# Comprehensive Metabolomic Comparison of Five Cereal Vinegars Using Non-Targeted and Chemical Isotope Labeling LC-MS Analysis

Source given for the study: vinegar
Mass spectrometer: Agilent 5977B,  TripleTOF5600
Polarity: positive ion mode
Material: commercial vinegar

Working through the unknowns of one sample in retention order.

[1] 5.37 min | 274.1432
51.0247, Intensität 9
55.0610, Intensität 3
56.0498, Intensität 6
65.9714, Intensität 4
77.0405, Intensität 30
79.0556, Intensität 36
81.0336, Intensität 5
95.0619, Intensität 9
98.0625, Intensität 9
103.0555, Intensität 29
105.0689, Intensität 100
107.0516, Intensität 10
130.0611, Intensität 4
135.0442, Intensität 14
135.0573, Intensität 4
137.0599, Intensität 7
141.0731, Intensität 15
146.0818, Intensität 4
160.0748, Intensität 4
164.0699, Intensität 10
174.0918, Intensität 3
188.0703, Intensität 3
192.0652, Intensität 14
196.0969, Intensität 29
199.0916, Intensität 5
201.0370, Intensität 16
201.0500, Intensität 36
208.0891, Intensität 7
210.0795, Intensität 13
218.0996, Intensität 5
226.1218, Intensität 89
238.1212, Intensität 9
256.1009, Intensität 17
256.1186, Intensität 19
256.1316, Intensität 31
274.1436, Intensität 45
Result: Neutral losses: C6H6 to 196.0969. Assigned ions: 226.1218 C15H16NO+, 196.0969 C10H14NO3+, 192.0652 C10H10NO3+, 135.0442 C8H7O2+, 105.0689 C8H9+, 103.0555 C8H7+. C16H20NO3+; most likely C16H19NO3 as [M+H]+. No structure assigned.

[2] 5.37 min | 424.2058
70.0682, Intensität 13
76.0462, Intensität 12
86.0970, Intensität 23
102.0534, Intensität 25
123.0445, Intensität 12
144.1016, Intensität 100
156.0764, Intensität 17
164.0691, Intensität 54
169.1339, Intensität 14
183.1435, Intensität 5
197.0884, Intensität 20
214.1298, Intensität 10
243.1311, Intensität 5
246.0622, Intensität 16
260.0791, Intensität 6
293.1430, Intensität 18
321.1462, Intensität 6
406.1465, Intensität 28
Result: Fragments with one fitting formula: 156.0764 C6H10N3O2+, 86.0970 C5H12N+. No confident formula. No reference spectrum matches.

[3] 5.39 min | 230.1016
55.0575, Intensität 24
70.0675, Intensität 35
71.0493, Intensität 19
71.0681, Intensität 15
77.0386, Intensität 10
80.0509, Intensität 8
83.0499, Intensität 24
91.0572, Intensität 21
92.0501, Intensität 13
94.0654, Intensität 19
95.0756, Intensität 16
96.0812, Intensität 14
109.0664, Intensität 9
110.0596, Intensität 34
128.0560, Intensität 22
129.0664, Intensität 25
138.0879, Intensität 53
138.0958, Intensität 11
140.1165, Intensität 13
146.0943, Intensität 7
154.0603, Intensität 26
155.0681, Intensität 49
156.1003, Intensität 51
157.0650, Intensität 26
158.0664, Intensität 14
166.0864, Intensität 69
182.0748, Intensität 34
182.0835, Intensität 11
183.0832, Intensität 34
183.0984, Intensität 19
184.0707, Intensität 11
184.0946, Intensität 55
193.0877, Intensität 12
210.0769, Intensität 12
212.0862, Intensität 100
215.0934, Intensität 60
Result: Neutral losses: CH2O2 + H2O to 166.0864. Peaks explained: 166.0864 C9H12NO2+, 110.0596 C6H8NO+, 96.0812 C6H10N+, 94.0654 C6H8N+, 83.0499 C5H7O+, 71.0493 C4H7O+. Best ion formula, uncertain: C10H16NO5+.

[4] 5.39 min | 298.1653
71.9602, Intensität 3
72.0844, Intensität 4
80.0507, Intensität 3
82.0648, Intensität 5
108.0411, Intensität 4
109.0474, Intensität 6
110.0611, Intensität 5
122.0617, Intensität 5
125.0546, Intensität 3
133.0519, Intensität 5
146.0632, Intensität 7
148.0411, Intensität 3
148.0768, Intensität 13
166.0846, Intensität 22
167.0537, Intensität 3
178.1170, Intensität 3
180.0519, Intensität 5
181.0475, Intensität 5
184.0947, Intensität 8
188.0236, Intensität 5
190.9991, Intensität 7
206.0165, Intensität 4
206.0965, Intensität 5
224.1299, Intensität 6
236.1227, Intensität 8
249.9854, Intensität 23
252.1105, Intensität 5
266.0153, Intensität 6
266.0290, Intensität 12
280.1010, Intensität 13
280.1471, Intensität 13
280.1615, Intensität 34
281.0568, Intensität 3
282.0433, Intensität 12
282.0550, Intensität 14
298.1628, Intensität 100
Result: Fragments with one fitting formula: 110.0611 C6H8NO+, 82.0648 C5H8N+, 80.0507 C5H6N+. No confident formula. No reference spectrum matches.

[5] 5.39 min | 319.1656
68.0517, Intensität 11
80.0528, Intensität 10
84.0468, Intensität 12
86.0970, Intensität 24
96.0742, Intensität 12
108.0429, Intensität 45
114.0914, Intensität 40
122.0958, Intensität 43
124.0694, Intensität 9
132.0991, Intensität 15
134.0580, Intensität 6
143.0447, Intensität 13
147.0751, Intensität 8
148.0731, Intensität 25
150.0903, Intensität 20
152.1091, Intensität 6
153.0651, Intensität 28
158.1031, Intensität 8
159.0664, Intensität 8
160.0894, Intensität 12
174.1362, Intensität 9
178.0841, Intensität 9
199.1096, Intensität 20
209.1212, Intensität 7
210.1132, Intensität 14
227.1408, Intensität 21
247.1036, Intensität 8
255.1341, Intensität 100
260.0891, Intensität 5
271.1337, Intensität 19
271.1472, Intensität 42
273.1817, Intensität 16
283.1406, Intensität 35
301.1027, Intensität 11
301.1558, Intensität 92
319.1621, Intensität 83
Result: Neutral losses: H2O to 301.1558. Candidate ion formulas, none certain: C17H23N2O4+, score 0.55. Top candidate: [M+H]+ of C17H22N2O4. If C17H23N2O4+: peaks explained: 301.1558 C17H21N2O3+, 255.1341 C12H19N2O4+, 122.0958 C8H12N+. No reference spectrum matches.

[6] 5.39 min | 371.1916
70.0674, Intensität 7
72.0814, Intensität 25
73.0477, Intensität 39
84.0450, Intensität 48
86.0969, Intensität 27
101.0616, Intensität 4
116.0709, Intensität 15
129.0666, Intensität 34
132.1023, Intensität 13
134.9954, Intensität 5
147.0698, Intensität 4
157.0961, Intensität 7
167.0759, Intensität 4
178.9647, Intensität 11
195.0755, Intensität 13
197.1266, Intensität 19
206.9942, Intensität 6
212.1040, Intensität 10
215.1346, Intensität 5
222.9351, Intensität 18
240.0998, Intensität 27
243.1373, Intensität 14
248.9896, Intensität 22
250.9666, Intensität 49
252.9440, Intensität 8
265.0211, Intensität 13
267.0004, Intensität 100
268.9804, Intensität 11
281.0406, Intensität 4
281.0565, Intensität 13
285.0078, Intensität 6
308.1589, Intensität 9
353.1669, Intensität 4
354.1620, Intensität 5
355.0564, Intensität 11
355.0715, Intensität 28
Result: C16H27N4O6+; most likely C16H26N4O6 as [M+H]+. No structure assigned. Much of the strong signal is not assigned to this ion.

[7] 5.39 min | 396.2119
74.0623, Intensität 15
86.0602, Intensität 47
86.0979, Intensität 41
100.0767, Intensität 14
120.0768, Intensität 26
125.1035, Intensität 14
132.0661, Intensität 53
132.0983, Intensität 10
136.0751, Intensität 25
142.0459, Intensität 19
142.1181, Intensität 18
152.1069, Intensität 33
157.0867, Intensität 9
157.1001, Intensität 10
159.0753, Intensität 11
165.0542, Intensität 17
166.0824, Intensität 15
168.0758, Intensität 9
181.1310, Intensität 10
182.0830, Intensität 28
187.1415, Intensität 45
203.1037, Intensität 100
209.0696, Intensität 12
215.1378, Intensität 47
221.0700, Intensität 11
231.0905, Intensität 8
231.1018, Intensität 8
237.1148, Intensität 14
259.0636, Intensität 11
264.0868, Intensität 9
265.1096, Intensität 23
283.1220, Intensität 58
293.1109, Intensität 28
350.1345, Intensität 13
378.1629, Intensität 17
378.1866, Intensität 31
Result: Assigned ions: 215.1378 C10H19N2O3+, 203.1037 C8H15N2O4+, 132.0661 C5H10NO3+, 86.0602 C4H8NO+. Best ion formula, uncertain: C19H30N3O6+.
Possible structures for C19H29N3O6 [M+H]+ (probability): 13% Thr-Ile-Tyr, CCC(C)C(NC(=O)C(N)C(C)O)C(=O)NC(Cc1ccc(O)cc1)C(=O)O; 6% Thr-Leu-Tyr, CC(C)CC(NC(=O)C(N)C(C)O)C(=O)NC(Cc1ccc(O)cc1)C(=O)O; 4% Leu-Thr-Tyr, CC(C)CC(N)C(=O)NC(C(=O)NC(Cc1ccc(O)cc1)C(=O)O)C(C)O; 77% none of these

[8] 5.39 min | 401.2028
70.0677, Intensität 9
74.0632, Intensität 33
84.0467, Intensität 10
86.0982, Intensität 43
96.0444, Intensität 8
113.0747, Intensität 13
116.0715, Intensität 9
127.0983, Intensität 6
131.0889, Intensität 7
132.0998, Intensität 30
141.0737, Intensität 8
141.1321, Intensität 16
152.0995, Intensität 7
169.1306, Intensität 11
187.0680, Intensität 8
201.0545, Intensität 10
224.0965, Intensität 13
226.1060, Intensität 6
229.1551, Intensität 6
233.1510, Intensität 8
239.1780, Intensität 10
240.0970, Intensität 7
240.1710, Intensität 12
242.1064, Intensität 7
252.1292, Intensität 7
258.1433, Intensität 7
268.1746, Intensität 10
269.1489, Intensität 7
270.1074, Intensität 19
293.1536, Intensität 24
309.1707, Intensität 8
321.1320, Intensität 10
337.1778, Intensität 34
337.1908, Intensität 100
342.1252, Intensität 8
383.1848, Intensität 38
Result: Best ion formula, uncertain: C17H29N4O7+. This spectrum alone may not be enough to confirm it. Much of the strong signal is not assigned to this ion.

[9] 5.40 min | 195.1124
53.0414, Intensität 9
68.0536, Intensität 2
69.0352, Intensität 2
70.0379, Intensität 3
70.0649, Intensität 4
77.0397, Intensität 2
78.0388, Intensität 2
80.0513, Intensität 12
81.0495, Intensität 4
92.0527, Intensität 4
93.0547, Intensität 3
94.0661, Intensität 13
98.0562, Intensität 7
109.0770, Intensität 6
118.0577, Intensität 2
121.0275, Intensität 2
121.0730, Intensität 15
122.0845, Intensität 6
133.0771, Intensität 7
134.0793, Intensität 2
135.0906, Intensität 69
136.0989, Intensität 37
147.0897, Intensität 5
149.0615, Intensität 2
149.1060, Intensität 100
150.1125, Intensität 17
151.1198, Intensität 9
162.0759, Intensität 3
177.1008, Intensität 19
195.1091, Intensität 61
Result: Neutral losses: C2H4O2 to 135.0906. Fragments with one fitting formula: 109.0770 C6H9N2+, 94.0661 C6H8N+. No confident formula. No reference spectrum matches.

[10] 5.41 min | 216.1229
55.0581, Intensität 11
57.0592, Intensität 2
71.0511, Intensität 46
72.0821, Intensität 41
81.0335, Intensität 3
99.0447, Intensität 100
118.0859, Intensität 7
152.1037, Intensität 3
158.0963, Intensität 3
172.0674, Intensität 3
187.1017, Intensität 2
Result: Fragments with one fitting formula: 118.0859 C5H12NO2+, 99.0447 C5H7O2+. No confident formula. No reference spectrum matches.

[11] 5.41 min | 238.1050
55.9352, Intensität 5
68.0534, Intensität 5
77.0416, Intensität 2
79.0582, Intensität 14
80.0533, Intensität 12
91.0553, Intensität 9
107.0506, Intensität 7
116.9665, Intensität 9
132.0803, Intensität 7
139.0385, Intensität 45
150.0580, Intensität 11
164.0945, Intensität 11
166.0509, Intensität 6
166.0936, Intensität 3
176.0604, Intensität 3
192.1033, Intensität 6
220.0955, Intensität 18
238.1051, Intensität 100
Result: Neutral losses: H2O to 220.0955. Fragments: 220.0955 C10H15NNaO3+, 139.0385 C7H7O3+, 132.0803 C9H10N+, 91.0553 C7H7+. Best ion formula, uncertain: C10H17NNaO4+.

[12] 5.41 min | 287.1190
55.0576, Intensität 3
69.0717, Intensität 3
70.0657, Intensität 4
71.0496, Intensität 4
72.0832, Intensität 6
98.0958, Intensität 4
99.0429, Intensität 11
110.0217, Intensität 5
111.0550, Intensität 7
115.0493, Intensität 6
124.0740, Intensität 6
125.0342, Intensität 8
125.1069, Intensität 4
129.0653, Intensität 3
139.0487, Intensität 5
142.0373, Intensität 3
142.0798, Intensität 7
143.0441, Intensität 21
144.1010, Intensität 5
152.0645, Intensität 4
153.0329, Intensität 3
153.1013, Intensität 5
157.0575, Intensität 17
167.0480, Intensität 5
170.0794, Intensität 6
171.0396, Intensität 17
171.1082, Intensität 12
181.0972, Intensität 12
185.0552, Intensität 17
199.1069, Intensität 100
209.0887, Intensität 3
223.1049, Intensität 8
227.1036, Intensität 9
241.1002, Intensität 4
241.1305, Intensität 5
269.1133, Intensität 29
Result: Fragments with one fitting formula: 115.0493 C4H7N2O2+, 111.0550 C5H7N2O+. No confident formula. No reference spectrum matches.

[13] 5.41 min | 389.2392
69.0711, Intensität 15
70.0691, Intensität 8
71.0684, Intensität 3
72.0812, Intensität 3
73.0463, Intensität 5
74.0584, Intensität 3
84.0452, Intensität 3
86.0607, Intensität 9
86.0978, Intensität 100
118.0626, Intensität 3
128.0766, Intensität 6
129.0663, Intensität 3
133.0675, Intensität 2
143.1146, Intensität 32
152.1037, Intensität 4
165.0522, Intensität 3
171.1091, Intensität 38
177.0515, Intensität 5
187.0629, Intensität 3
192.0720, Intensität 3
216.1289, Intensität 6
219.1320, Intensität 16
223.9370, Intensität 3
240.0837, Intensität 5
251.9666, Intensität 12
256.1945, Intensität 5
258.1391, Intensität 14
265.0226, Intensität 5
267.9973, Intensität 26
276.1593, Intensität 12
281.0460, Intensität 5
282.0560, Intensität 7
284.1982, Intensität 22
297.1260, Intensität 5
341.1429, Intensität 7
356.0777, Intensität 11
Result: Main product ions: 284.1982 C14H26N3O3+, 276.1593 C16H22NO3+, 86.0607 C4H8NO+, 69.0711 C5H9+. C17H33N4O6+; most likely C17H32N4O6 as [M+H]+. No structure assigned.

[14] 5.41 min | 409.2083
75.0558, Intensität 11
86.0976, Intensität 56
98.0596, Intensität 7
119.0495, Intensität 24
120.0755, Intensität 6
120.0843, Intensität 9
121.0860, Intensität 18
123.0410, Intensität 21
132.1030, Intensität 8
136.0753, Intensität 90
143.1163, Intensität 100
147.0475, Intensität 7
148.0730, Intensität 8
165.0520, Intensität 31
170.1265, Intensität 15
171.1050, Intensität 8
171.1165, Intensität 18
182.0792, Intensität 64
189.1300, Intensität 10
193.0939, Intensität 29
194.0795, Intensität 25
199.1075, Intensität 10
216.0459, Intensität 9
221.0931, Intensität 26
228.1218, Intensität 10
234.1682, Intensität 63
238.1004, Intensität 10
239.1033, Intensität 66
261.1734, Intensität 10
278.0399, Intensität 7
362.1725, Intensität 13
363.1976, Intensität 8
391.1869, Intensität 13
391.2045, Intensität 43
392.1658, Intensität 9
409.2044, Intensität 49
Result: C19H29N4O6+; most likely C19H28N4O6 as [M+H]+. No structure assigned.

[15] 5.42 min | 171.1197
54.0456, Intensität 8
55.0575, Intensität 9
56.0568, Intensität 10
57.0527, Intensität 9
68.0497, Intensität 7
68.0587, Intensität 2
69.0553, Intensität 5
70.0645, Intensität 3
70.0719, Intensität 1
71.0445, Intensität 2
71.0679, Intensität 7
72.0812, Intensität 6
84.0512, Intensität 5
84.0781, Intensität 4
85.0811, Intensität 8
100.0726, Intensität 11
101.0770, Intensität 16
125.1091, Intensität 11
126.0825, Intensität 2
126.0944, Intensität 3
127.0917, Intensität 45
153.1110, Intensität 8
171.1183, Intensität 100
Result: No confident formula. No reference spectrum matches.

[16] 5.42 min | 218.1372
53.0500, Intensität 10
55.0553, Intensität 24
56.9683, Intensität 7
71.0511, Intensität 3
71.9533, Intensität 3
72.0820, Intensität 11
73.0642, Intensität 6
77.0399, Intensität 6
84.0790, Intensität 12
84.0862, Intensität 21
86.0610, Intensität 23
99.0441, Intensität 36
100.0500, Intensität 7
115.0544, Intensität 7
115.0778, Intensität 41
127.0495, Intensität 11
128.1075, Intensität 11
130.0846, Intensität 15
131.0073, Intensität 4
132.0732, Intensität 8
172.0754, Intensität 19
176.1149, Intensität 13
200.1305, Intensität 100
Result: Best ion formula, uncertain: C10H20NO4+. This spectrum alone may not be enough to confirm it.
